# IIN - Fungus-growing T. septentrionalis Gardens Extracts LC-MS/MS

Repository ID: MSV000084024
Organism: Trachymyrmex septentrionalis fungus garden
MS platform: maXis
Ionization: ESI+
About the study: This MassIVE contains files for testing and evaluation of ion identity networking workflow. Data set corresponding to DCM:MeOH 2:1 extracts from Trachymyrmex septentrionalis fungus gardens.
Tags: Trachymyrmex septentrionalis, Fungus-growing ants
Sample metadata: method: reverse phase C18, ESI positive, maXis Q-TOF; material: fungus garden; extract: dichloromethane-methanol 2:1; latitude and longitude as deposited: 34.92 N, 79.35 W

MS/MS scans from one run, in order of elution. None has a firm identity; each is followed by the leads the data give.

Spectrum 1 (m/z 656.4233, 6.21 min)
159.1113: 21
217.1532: 28
256.1333: 28 <C16H18NO2+>
256.2283: 34 <C15H30NO2+>
266.2135: 100 <C16H28NO2+>
274.1415: 23
284.2035: 21
325.2491: 32 <C18H33N2O3+>
335.2333: 34 <C19H31N2O3+>
353.2513: 27 <C17H37O7+>
404.2515: 35
422.2586: 69 <C17H36N5O7+>
423.2681: 33 <C19H39N2O8+>
653.4259: 29
-> Ion formula probably C32H58N5O9+.
Ranked candidates for C32H57N5O9 [M+H]+: 0.29 Stephensiolide G, CCCCCCCCCCCC(=O)NC1C(=O)NC(CO)C(=O)NC(CO)C(=O)NC(C(C)C)C(=O)NC(C(C)C)C(=O)OC1C | 0.71 not listed

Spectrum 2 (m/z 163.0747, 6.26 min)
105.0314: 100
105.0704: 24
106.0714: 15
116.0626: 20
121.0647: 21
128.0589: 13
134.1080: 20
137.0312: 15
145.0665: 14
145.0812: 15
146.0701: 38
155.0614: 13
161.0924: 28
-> Likely formula C10H10O2 ([M+H]+, ion C10H11O2+). Much of the strong signal is not assigned to this ion.

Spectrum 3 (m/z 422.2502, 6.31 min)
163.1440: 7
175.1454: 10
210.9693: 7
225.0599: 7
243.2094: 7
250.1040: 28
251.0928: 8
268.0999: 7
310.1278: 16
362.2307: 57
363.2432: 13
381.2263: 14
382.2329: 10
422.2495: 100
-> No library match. No formula scored well. Losses from the precursor: C2H4O2 to 362.2307.
